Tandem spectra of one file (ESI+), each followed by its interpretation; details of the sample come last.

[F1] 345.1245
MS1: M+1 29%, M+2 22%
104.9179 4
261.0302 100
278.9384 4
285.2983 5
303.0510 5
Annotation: Ranked ion formulas (unconfirmed): C19H22O4P+ (score 0.20, explains 54%). Retention 197 s.

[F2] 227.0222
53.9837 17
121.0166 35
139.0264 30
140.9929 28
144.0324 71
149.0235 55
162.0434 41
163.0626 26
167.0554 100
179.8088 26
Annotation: Likely siloxane background ion. This scan alone may not settle the call. The spectrum may be mixed. Retention 197 s.

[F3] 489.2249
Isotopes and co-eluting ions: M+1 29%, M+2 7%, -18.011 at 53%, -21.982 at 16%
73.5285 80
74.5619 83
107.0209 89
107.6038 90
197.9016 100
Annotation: Composition C28H34NaO6+; not identified further. Another ion of the same compound would help confirm this. Much of the strong signal is not assigned to this ion. Retention 198 s.

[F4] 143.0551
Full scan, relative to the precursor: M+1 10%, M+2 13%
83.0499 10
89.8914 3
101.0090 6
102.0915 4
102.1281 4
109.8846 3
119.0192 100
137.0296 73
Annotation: Likely magnesium adduct ion: MgC5H11O3+. Retention 198 s.

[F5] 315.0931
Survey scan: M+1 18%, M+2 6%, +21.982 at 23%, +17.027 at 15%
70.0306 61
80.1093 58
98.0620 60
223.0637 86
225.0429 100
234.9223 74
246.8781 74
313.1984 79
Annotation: Likely siloxane background ion. This scan alone may not settle the call. Retention 198 s.

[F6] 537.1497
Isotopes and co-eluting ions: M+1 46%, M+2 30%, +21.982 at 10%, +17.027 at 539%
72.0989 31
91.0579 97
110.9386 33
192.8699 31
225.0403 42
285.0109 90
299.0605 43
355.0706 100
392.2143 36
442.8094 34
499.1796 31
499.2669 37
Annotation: Likely siloxane background ion. This scan alone may not settle the call. Retention 200 s.

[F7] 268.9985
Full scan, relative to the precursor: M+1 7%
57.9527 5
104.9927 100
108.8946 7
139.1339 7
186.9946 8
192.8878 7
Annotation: Likely salt cluster ion: C6H9O6Na4+. This scan alone may not settle the call. Retention 201 s.

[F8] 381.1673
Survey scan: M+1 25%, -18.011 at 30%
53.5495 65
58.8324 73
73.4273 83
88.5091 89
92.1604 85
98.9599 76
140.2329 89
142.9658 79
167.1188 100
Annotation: Composition C21H26NaO5+; not identified further. Another ion of the same compound would help confirm this. Much of the strong signal is not assigned to this ion. Retention 202 s.

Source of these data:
Sample origin: Homo sapiens
Mass spectrometer: Thermo Scientific Q Exactive Orbitrap
Material: cerebrospinal fluid
Method: lipidomics positive mode
Time: run-in start (before transplantation)
Clinical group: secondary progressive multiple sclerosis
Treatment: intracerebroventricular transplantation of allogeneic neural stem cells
Sample: time group: START
Dataset: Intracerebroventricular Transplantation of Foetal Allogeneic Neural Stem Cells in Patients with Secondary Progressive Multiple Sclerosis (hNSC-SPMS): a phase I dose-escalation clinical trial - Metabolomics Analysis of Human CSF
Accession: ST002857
